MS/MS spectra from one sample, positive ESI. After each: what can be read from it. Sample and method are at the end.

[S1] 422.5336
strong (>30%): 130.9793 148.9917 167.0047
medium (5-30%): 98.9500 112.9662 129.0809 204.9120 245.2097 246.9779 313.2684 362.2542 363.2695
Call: Reads as inorganic or metal-containing ion. Elutes at 324 s.

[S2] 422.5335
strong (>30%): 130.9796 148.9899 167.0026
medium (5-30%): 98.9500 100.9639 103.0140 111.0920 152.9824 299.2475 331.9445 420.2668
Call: Reads as inorganic or metal-containing ion. This scan alone may not settle the call. Elutes at 325 s.

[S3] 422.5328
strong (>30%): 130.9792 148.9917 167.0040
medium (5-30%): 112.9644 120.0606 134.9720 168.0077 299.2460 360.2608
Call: Reads as inorganic or metal-containing ion. Elutes at 327 s.

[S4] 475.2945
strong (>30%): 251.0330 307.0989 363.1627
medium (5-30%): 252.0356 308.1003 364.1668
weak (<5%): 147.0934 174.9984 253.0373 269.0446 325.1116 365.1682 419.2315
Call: Best ion formula, uncertain: C26H35N8O+. This ion alone may not settle the call. Some main peaks are unassigned, so the spectrum may be mixed. Elutes at 340 s.

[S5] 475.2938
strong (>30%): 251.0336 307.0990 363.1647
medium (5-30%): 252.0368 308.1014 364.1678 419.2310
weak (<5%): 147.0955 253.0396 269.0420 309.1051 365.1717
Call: Best ion formula, uncertain: C26H35N8O+. This ion alone may not settle the call. Elutes at 342 s.

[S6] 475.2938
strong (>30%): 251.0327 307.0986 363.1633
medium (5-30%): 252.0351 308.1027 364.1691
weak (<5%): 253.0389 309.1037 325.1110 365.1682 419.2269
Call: Best ion formula, uncertain: C26H35N8O+. This ion alone may not settle the call. Some main peaks are unassigned, so the spectrum may be mixed. Elutes at 343 s.

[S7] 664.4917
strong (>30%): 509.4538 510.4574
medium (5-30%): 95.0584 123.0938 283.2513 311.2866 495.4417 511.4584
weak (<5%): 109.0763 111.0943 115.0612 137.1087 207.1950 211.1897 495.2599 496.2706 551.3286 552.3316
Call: Ion formula C35H71NO8P+; adduct and structure open. Elutes at 362 s.

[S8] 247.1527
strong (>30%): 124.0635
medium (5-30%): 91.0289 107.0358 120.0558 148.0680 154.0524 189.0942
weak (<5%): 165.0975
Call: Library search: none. No formula scored well. Elutes at 365 s.

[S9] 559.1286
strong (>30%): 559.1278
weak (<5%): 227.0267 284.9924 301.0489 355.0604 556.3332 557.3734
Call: Best ion formula, uncertain: C26H25ClN6NaO3S+. This scan alone may not settle the call. Elutes at 371 s.
Ranked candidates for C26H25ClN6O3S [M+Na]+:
- N#CCCN(C1CCCC1)S(=O)(=O)c1ccc(Nc2ncc3c(n2)-c2ccc(Cl)cc2NC(=O)C3)cc1 8%
- [C-]#[N+]CCN(C1CCCC1)S(=O)(=O)c1ccc(Nc2ncc3c(n2)-c2ccc(Cl)cc2NC(=O)C3)cc1 3%
- none of these 89%

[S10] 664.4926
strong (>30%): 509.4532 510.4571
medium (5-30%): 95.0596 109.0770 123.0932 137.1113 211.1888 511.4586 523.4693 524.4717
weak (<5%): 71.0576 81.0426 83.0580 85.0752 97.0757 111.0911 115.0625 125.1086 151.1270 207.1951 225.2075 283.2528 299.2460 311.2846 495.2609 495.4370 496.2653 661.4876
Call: Ion formula C35H71NO8P+; adduct and structure open. This scan alone may not settle the call. Elutes at 374 s.

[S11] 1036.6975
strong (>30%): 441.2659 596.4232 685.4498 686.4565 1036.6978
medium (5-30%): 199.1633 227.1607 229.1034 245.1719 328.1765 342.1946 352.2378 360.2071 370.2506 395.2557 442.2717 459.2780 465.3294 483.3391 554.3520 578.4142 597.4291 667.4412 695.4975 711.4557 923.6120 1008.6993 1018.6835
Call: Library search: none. No formula scored well. Neutral losses: H2O to 1018.6835, CO to 1008.6993. Elutes at 374 s.

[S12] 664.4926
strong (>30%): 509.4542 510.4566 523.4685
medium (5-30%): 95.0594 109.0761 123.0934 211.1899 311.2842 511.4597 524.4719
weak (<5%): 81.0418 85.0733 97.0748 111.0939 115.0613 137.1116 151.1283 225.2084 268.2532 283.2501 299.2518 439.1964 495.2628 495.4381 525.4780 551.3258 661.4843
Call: Ion formula C35H71NO8P+; adduct and structure open. Elutes at 378 s.

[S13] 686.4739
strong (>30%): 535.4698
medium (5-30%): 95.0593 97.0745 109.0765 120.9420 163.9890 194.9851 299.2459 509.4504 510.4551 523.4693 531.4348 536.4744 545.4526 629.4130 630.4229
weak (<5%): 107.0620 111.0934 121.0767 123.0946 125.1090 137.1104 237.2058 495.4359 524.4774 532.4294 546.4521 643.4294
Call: Best ion formula, uncertain: C35H70NNaO8P+. Elutes at 387 s.
Peak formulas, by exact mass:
- 523.4693: C31H64NaO4+ (loss of C4H6NO4P)
- 535.4698: C32H64NaO4+ (loss of C3H6NO4P)
- 545.4526: C33H62NaO4+ (loss of C2H8NO4P)
- 643.4294: C33H65NaO8P+ (loss of C2H5N)

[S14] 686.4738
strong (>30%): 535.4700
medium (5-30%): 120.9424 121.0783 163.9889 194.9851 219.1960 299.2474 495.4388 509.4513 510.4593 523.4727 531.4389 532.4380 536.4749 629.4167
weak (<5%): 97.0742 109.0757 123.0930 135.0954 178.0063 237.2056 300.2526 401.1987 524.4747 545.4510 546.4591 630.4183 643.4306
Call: Best ion formula, uncertain: C35H70NNaO8P+. Elutes at 389 s.
Peak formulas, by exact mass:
- 219.1960: C12H27O3+
- 495.4388: C29H60NaO4+ (loss of C6H10NO4P)
- 523.4727: C33H63O4+ (loss of C2H7NNaO4P)
- 531.4389: C32H60NaO4+ (loss of C3H10NO4P)
- 535.4700: C32H64NaO4+ (loss of C3H6NO4P)
- 629.4167: C32H63NaO8P+ (loss of C3H7N)

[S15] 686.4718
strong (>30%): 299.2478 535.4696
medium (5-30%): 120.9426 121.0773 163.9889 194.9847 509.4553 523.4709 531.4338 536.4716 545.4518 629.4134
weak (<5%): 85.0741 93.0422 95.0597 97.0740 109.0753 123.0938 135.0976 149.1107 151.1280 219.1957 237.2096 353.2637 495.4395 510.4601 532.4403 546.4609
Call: Best ion formula, uncertain: C35H70NNaO8P+. Elutes at 392 s.
Peak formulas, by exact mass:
- 535.4696: C32H64NaO4+ (loss of C3H6NO4P)
- 629.4134: C32H63NaO8P+ (loss of C3H7N)

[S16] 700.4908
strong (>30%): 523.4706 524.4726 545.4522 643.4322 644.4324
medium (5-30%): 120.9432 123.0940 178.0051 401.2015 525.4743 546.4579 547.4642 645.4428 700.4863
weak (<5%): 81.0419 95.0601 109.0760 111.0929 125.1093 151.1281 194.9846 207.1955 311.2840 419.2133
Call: C36H72NNaO8P+; most likely C36H72NO8P as [M+Na]+. No structure assigned. Elutes at 393 s.
Ranked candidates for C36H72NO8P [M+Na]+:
- CCCCCCCCCCCCCCC(=O)OCC(COP(=O)(O)OCCNC)OC(=O)CCCCCCCCCCCCCC 30%
- CCCCCCCCCCCCCCCC(=O)OC(COC(=O)CCCCCCCCCCCCC)COP(=O)(O)OCCNC 13%
- CCCCCCCCCCCCCCCC(=O)OCC(COP(=O)(O)OCCNC)OC(=O)CCCCCCCCCCCCC 9%
- none of these 48%
Peak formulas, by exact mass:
- 545.4522: C33H62NaO4+ (loss of C3H10NO4P)
- 643.4322: C33H65NaO8P+ (loss of C3H7N)
- 700.4863: precursor

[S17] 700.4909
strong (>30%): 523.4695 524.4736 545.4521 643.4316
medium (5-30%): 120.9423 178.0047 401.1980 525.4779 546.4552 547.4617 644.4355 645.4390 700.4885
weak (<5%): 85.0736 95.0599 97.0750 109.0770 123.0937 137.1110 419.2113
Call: C36H72NNaO8P+; most likely C36H72NO8P as [M+Na]+. No structure assigned. Class: Glycerophospholipids. Elutes at 395 s.
Ranked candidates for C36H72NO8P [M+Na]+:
- CCCCCCCCCCCCCCC(=O)OCC(COP(=O)(O)OCCNC)OC(=O)CCCCCCCCCCCCCC 30%
- CCCCCCCCCCCCCCCC(=O)OC(COC(=O)CCCCCCCCCCCCC)COP(=O)(O)OCCNC 13%
- CCCCCCCCCCCCCCCC(=O)OCC(COP(=O)(O)OCCNC)OC(=O)CCCCCCCCCCCCC 9%
- none of these 48%
Peak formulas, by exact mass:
- 523.4695: C31H64NaO4+ (loss of C5H8NO4P)
- 545.4521: C33H62NaO4+ (loss of C3H10NO4P)
- 643.4316: C33H65NaO8P+ (loss of C3H7N)
- 700.4885: precursor

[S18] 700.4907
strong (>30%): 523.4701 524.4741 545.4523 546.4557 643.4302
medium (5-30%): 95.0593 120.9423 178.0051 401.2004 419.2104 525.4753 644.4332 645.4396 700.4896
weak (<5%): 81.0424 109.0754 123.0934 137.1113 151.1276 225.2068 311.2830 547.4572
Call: C36H72NNaO8P+; most likely C36H72NO8P as [M+Na]+. No structure assigned. Class: Glycerophospholipids. Elutes at 397 s.
Ranked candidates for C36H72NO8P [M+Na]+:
- CCCCCCCCCCCCCCC(=O)OCC(COP(=O)(O)OCCNC)OC(=O)CCCCCCCCCCCCCC 30%
- CCCCCCCCCCCCCCCC(=O)OC(COC(=O)CCCCCCCCCCCCC)COP(=O)(O)OCCNC 13%
- CCCCCCCCCCCCCCCC(=O)OCC(COP(=O)(O)OCCNC)OC(=O)CCCCCCCCCCCCC 9%
- none of these 48%
Peak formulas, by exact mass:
- 523.4701: C31H64NaO4+ (loss of C5H8NO4P)
- 545.4523: C33H62NaO4+ (loss of C3H10NO4P)
- 643.4302: C33H65NaO8P+ (loss of C3H7N)
- 700.4896: precursor

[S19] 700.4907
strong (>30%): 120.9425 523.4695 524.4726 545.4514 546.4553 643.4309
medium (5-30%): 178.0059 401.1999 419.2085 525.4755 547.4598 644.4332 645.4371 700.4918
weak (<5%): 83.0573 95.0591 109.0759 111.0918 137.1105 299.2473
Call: C36H72NNaO8P+; most likely C36H72NO8P as [M+Na]+. No structure assigned. Class: Glycerophospholipids. Elutes at 398 s.
Ranked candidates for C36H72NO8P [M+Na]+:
- CCCCCCCCCCCCCCC(=O)OCC(COP(=O)(O)OCCNC)OC(=O)CCCCCCCCCCCCCC 30%
- CCCCCCCCCCCCCCCC(=O)OC(COC(=O)CCCCCCCCCCCCC)COP(=O)(O)OCCNC 13%
- CCCCCCCCCCCCCCCC(=O)OCC(COP(=O)(O)OCCNC)OC(=O)CCCCCCCCCCCCC 9%
- none of these 48%
Peak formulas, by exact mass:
- 523.4695: C31H64NaO4+ (loss of C5H8NO4P)
- 643.4309: C33H65NaO8P+ (loss of C3H7N)
- 700.4918: precursor

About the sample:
Sample origin: Staphylococcus sp.
Mass spectrometer: impact HD
Extract: SPE HLB, 100% MeOH elution
Medium: TSB
Material: culture extract of skin isolate
Setting: human skin isolate
Project: Human Skin Microbiome Isolates
Repository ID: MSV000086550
